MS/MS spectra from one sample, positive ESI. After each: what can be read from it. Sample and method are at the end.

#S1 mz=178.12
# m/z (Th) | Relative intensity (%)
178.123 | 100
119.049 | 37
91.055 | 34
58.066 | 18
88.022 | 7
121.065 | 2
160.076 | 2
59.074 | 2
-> Unknown. Retention 1.6 min.

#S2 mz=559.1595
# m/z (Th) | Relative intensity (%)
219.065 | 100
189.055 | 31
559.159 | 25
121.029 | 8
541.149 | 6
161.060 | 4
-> Unknown. Retention 2.4 min.

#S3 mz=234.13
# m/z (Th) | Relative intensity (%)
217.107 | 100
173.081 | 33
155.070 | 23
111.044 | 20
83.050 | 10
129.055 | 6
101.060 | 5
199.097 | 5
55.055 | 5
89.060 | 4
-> Unknown. Retention 2.1 min.

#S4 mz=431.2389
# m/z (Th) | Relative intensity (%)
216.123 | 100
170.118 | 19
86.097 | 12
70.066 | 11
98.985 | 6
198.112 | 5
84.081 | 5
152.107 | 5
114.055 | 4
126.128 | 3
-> Possibly a dimer of the ion at 216.123. Retention 2.0 min.

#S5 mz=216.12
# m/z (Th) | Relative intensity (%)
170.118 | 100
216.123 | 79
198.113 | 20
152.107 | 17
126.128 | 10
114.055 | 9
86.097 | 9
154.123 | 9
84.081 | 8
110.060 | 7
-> Unknown. Retention 2.1 min.

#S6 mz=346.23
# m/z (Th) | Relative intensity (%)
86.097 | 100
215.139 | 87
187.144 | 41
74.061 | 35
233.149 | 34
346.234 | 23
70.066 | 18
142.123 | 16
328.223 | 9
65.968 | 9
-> Unknown. Retention 2.2 min.

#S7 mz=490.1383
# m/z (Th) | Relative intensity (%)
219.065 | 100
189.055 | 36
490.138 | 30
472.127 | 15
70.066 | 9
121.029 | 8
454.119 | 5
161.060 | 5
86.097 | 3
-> No annotation. Retention 2.1 min.

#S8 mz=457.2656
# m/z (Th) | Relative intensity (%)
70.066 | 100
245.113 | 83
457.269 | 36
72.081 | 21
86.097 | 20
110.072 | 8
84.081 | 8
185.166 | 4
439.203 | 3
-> No confident match or formula. Retention 1.8 min.

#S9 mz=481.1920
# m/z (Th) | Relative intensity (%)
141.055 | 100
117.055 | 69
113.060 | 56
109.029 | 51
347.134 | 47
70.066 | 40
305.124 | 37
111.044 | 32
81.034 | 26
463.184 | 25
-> No confident match or formula. Retention 2.0 min.

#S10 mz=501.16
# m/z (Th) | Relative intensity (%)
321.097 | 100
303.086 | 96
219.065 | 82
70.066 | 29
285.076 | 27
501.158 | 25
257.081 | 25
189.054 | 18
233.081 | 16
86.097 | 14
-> Not annotated. Retention 2.3 min.

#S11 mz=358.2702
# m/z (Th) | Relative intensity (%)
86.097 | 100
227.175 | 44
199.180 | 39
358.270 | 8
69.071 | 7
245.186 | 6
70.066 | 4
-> Unassigned. Retention 2.4 min.

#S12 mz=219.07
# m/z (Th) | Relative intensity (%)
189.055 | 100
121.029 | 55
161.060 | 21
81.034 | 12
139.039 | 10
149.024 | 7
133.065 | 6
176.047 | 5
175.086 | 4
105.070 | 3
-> Unknown. Retention 2.1 min.

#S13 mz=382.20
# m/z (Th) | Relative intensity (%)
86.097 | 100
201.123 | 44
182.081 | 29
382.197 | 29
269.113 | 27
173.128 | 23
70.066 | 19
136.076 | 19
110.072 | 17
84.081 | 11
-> No annotation. Retention 1.8 min.

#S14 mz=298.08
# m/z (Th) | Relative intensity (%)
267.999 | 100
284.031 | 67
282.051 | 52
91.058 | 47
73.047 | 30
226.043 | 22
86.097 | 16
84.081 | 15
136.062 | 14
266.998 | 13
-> Not annotated. Retention 1.7 min.

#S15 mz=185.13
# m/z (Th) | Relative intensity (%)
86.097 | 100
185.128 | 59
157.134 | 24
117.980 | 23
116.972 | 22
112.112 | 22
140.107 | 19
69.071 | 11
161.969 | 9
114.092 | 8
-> No annotation. Retention 1.7 min.

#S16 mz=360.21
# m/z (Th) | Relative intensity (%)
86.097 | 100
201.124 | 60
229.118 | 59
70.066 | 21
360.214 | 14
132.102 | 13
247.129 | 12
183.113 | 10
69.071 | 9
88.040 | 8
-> Unknown. Retention 2.2 min.

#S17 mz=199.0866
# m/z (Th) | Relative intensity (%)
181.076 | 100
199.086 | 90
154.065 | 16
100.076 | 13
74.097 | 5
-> No annotation. Retention 1.9 min.

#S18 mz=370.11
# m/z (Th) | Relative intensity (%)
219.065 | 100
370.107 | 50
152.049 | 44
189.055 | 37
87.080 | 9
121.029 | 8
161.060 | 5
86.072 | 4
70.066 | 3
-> No confident match or formula. Retention 2.2 min.

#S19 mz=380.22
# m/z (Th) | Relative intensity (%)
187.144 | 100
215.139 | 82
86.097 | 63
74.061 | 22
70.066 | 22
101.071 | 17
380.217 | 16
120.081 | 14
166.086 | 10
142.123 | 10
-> No confident match or formula. Retention 2.2 min.

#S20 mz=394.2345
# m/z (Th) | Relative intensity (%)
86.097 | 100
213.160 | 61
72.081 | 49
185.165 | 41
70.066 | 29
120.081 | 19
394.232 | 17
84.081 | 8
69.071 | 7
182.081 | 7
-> No confident match or formula. Retention 1.9 min.

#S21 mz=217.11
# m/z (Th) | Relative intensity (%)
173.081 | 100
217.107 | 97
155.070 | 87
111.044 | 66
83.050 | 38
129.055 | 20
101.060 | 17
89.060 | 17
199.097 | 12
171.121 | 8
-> Not annotated. Retention 2.1 min.

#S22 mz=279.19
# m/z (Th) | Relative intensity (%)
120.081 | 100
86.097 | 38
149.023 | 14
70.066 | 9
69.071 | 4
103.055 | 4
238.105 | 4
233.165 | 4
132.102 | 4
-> No annotation. Retention 2.0 min.

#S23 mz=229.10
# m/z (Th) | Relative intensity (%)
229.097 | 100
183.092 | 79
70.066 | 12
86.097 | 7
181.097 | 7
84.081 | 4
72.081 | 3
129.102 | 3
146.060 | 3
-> Unknown. Retention 1.9 min.

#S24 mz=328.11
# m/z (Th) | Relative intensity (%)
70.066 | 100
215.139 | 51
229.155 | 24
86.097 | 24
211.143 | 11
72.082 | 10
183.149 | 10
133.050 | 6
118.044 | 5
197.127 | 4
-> No confident match or formula. Retention 1.9 min.

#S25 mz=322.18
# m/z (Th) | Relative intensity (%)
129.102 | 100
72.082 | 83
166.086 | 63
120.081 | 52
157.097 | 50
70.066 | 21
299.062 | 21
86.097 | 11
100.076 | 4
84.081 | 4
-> No annotation. Retention 2.0 min.

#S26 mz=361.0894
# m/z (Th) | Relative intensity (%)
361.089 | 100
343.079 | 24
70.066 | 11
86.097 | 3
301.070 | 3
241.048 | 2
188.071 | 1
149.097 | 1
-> No annotation. Retention 2.4 min.

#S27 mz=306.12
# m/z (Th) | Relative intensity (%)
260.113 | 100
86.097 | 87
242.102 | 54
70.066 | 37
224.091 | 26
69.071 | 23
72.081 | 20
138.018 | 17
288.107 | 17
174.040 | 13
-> No confident match or formula. Retention 1.7 min.

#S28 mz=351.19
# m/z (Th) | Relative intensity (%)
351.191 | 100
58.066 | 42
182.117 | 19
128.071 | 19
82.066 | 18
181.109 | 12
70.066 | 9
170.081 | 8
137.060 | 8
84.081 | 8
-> Unassigned. Retention 1.7 min.

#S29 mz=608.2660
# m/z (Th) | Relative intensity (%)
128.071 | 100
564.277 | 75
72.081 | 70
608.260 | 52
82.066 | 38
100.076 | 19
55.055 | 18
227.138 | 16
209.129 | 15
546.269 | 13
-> No confident match or formula. Retention 1.8 min.

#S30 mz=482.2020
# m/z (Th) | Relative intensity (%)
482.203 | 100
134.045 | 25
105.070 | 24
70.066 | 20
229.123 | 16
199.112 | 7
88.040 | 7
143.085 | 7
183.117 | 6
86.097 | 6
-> Unassigned. Retention 2.4 min.

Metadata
Source: Fusarium avenaceum
Mass spectrometer: Q Exactive Plus
Study design: Untargeted metabolomics of environmental fungal strains isolated from the region, grown in culture. Culture medium blanks are included alongside the strains for comparison.
Preparation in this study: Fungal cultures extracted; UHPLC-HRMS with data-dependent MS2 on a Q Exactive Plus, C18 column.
Method: UHPLC-HRMS ddMS2 C18 Q Exactive Plus
Title: environmental fungi dataset 01
Accession: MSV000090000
